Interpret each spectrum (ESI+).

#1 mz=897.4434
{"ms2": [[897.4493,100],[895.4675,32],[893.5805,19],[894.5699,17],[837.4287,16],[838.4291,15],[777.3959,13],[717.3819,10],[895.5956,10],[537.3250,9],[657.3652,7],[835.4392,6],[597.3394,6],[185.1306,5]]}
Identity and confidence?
Losses from the precursor: C6H12O6 to 717.3819. Best ion formula, uncertain: C43H70NaO18+. A better scan would help confirm this. RT = 6.6 min

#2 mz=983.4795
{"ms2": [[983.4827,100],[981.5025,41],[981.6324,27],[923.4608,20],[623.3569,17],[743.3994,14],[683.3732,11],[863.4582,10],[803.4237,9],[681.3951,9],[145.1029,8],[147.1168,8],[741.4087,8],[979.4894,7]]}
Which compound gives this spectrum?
Losses from the precursor: C2H4O2 to 923.4608. Best ion formula, uncertain: C47H76NaO20+. A better scan would help confirm this. (p = 0.86). RT = 6.6 min

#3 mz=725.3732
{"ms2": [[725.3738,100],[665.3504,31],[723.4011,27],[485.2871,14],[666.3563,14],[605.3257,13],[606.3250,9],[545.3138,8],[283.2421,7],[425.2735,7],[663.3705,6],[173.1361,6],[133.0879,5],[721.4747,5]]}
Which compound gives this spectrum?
Losses from the precursor: C2H4O2 to 665.3504. Best ion formula, uncertain: C35H58NaO14+. A better scan would help confirm this. (p = 0.79). RT = 6.6 min

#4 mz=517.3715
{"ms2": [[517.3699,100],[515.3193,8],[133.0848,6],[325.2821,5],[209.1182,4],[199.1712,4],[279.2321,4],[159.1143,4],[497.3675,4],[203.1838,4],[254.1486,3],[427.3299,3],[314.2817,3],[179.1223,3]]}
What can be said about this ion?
Best ion formula, uncertain: C26H54NaO8+. This ion alone may not settle the call. RT = 6.6 min

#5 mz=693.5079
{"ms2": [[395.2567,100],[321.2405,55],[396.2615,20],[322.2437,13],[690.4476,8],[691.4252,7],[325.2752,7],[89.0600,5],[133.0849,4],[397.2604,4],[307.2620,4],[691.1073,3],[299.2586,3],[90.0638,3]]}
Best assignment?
Best ion formula, uncertain: C42H70NaO6+. (p = 0.65). RT = 6.6 min

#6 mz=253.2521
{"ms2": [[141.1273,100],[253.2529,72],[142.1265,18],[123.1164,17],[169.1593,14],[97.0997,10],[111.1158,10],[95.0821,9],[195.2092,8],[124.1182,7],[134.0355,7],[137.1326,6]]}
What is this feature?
C17H33O+; most likely C17H32O as [M+H]+. No structure assigned. (p = 0.75). RT = 6.6 min

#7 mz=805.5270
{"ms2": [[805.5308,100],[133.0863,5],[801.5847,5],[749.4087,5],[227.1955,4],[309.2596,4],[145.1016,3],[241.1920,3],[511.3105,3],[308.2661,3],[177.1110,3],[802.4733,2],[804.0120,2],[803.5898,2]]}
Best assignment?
Low-mass fragments fit 145.1016 C11H13+, 133.0863 C6H13O3+. Possible markers: 133.0863 (polyethylene glycol unit). No confident formula. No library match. RT = 6.7 min

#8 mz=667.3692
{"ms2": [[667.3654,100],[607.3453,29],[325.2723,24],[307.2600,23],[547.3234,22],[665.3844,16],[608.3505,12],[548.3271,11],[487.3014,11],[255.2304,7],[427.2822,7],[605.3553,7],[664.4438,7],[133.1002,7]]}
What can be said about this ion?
Losses from the precursor: C2H4O2 to 607.3453. Low-mass fragments fit 133.1002 C10H13+. No confident formula. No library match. RT = 6.7 min

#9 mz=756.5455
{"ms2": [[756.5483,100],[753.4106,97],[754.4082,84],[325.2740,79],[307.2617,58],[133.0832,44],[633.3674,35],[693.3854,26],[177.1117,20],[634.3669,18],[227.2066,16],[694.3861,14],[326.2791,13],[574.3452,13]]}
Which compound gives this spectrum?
C38H78NO13+; most likely C38H74O13 as [M+NH4]+. No structure assigned. Some main peaks are unassigned, so the spectrum may be mixed. RT = 6.7 min

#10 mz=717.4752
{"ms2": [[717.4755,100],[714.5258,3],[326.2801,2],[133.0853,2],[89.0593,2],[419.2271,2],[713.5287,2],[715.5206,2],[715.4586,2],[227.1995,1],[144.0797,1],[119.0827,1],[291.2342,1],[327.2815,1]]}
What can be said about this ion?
Best ion formula, uncertain: C38H69O12+. A better scan would help confirm this. RT = 6.7 min

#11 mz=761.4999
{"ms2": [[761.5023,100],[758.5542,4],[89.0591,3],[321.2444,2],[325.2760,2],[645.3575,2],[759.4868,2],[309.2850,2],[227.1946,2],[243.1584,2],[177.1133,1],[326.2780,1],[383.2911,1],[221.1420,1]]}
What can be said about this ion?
Best ion formula, uncertain: C40H73O13+. A better scan would help confirm this. RT = 6.7 min

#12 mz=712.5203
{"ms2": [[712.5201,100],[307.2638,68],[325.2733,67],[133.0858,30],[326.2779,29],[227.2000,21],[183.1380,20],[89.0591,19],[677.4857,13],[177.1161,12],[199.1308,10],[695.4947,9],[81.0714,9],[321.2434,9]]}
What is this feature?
Losses from the precursor: NH3 to 695.4947. C36H74NO12+; most likely C36H70O12 as [M+NH4]+. No structure assigned. (p = 0.71). RT = 6.7 min.
Ranked candidates for C36H70O12 [M+NH4]+: CCCCCCC(O)CC=CCCCCCCCC(=O)OCCOCCOCCOCCOCCOCCOCCOCCOCCO (in silico), p=16%; other, p=84%

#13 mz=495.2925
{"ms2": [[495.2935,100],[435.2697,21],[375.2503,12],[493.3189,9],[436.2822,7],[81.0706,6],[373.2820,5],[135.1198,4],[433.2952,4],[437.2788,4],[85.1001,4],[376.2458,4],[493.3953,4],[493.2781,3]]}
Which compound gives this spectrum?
Losses from the precursor: C2H4O2 to 435.2697. Best ion formula, uncertain: C25H44NaO8+. (p = 0.82). RT = 6.7 min

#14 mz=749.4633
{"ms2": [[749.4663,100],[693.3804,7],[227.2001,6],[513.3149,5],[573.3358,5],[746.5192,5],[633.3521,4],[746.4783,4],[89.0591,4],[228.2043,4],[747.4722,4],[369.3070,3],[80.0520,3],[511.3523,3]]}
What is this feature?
Composition C36H70NaO14+; not identified further. This ion alone may not settle the call. RT = 6.7 min

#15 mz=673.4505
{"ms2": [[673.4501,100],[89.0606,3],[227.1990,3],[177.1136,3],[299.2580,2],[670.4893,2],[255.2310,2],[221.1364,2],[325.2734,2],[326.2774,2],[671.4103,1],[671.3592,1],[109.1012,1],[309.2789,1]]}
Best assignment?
Best ion formula, uncertain: C36H65O11+. A better scan would help confirm this. RT = 6.7 min

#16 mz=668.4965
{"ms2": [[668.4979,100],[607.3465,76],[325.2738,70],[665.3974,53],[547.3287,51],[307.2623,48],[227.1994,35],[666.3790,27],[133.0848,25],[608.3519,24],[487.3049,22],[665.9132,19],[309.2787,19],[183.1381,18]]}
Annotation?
Best ion formula, uncertain: C34H70NO11+. This spectrum alone may not be enough to confirm it. RT = 6.7 min

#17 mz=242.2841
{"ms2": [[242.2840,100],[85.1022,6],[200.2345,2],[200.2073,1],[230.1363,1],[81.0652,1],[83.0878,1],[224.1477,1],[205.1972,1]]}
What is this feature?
Composition C16H36N+; not identified further. RT = 6.7 min

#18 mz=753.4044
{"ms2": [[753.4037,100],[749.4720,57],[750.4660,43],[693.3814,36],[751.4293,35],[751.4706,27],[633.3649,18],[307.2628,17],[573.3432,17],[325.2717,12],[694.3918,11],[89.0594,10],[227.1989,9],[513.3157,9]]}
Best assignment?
Losses from the precursor: C2H4O2 to 693.3814, C6H12O6 to 573.3432. Low-mass fragments fit 89.0594 C4H9O2+. Possible markers: 89.0594 (polyethylene glycol unit). No confident formula. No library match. RT = 6.7 min

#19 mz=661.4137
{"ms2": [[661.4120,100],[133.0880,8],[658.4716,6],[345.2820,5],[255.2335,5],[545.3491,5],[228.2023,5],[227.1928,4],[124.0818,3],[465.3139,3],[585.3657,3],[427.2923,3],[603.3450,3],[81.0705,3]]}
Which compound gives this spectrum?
Best ion formula, uncertain: C34H61O12+. A better scan would help confirm this. RT = 6.7 min

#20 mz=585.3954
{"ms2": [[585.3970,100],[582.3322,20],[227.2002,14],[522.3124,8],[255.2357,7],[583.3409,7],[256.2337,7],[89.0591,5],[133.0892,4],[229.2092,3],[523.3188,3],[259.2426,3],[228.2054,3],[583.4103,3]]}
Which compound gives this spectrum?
Best ion formula, uncertain: C32H57O9+. A better scan would help confirm this. RT = 6.7 min

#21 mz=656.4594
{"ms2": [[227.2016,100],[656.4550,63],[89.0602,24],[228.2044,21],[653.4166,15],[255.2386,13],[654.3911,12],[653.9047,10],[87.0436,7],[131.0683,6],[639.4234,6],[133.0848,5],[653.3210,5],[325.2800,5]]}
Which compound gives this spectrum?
Composition C32H66NO12+; not identified further. A better scan would help confirm this. RT = 6.7 min

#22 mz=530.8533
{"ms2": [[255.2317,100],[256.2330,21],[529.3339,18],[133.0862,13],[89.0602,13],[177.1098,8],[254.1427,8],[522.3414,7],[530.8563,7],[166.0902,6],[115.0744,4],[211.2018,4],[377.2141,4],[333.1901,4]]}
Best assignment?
Low-mass fragments fit 133.0862 C6H13O3+, 89.0602 C4H9O2+. No confident formula. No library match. RT = 6.7 min

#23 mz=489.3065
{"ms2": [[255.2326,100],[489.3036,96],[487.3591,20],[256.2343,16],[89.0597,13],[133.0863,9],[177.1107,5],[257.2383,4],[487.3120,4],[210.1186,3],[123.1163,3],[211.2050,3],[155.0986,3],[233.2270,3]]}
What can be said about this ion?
Best ion formula, uncertain: C25H45O9+. This spectrum alone may not be enough to confirm it. (p = 0.66). RT = 6.8 min

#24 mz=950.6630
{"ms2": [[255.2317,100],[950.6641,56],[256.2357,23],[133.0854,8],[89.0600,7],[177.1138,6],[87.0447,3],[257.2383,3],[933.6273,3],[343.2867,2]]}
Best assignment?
[M+NH4]+ of C46H92O18; probably CCCCCCCCCCCCCC(=O)OCCOCCOCCOCCOCCOCCOCCOCCOCCOCCOCCOCCOCCOCCOCCOCCO or a near isomer. (p = 0.72). RT = 6.8 min.
Ranked candidates for C46H92O18 [M+NH4]+: CCCCCCCCCCCCCC(=O)OCCOCCOCCOCCOCCOCCOCCOCCOCCOCCOCCOCCOCCOCCOCCOCCO, p=72%; other, p=28%

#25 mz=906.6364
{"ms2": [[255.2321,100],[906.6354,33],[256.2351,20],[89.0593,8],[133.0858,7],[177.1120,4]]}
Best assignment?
[M+NH4]+ of C44H88O17; probably CCCCCCCCCCCCCC(=O)OCCOCCOCCOCCOCCOCCOCCOCCOCCOCCOCCOCCOCCOCCOCCO or a near isomer. (p = 0.78). RT = 6.8 min.
Ranked candidates for C44H88O17 [M+NH4]+: CCCCCCCCCCCCCC(=O)OCCOCCOCCOCCOCCOCCOCCOCCOCCOCCOCCOCCOCCOCCOCCO, p=78%; other, p=22%

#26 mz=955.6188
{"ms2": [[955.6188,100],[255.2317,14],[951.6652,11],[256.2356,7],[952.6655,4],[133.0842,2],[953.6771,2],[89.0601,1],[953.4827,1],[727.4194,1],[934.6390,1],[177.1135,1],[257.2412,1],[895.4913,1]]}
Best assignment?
Composition C46H92NaO18+; not identified further. This ion alone may not settle the call. RT = 6.8 min

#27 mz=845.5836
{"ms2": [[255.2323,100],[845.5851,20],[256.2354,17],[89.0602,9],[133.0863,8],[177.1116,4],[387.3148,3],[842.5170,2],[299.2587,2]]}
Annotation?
Tentatively CCCCCCCCCCCCCC(=O)OCCOCCOCCOCCOCCOCCOCCOCCOCCOCCOCCOCCOCCOCCO or a related isomer (C42H84O16, [M+H]+). (p = 0.62). RT = 6.8 min.
Ranked candidates for C42H84O16 [M+H]+: CCCCCCCCCCCCCC(=O)OCCOCCOCCOCCOCCOCCOCCOCCOCCOCCOCCOCCOCCOCCO, p=62%; other, p=38%

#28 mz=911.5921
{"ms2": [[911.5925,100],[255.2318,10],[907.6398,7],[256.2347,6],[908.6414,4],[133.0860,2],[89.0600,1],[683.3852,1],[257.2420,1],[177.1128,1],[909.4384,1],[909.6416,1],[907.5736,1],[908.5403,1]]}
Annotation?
[M+Na]+ of C44H88O17; probably CCCCCCCCCCCCCC(=O)OCCOCCOCCOCCOCCOCCOCCOCCOCCOCCOCCOCCOCCOCCOCCO or a near isomer. RT = 6.8 min

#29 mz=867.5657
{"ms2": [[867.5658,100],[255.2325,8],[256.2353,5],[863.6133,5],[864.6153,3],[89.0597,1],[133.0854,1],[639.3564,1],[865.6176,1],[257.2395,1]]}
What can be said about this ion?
Best ion formula, uncertain: C42H84NaO16+. This ion alone may not settle the call. RT = 6.8 min

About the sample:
Species: Homo sapiens
Mass spectrometer: maXis impact HD
Sample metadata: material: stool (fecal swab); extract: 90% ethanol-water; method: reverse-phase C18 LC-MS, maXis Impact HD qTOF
Title: American Gut Phase 1 - Metabolomics
Tags: human, stool, fecal, metabolome
MassIVE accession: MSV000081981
